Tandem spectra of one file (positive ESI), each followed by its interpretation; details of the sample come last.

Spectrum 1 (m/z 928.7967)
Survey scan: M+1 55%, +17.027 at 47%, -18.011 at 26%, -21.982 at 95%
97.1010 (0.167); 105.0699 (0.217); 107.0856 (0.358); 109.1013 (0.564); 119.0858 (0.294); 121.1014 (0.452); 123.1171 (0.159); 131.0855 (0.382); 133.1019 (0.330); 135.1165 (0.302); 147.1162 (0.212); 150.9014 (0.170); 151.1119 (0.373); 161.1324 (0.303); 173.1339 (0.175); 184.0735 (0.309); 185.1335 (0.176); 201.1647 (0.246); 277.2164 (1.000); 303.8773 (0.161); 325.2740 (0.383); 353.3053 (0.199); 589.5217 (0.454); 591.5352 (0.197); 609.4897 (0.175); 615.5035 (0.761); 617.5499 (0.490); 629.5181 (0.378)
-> Fragments with one fitting formula: 161.1324 C12H17+, 151.1119 C10H15O+, 147.1162 C11H15+, 135.1165 C10H15+, 131.0855 C10H11+, 121.1014 C9H13+, 109.1013 C8H13+, 107.0856 C8H11+, 105.0699 C8H9+, 97.1010 C7H13+. tR 1208 s. Collision energy 30.

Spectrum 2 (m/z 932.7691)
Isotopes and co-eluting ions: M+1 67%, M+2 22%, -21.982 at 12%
97.9163 (0.282); 109.1017 (0.405) (C8H13+); 123.1165 (0.407) (C9H15+); 176.0274 (0.296); 328.7988 (0.289); 603.5360 (0.609) (C42H69NO+•); 616.5419 (0.457) (C40H72O4+•); 617.5425 (1.000); 618.5606 (0.443) (C43H72NO+)
-> Ion formula probably C60H102NO6+. Confidence 0.65. tR 1208 s. Collision energy 30.

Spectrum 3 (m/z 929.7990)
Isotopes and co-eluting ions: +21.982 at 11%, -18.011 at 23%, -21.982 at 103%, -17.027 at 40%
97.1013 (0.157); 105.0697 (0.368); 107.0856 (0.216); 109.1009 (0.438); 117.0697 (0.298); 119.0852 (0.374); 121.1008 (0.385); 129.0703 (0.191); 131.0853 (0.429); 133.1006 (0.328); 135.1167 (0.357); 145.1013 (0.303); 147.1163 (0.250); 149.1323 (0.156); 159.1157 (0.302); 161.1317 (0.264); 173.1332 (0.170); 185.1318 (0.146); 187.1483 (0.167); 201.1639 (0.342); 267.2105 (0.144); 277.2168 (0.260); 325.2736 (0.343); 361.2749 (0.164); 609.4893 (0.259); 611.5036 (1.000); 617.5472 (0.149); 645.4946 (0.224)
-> Fragments with one fitting formula: 161.1317 C12H17+, 149.1323 C11H17+, 147.1163 C11H15+, 145.1013 C11H13+, 135.1167 C10H15+, 133.1006 C10H13+, 131.0853 C10H11+, 121.1008 C9H13+, 119.0852 C9H11+, 117.0697 C9H9+, 109.1009 C8H13+, 107.0856 C8H11+, 105.0697 C8H9+, 97.1013 C7H13+. tR 1208 s. Collision energy 30.

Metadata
Source: Caenorhabditis elegans
Mass spectrometer: Thermo Orbitrap ID-X Tribrid
Material: whole worms (day 1 adults)
Method: positive mode lipidomics, C18
Genotype: wild type
Time: day 1 adult
Medium: NGM plates with OP50, 51 mM NaCl
Sample: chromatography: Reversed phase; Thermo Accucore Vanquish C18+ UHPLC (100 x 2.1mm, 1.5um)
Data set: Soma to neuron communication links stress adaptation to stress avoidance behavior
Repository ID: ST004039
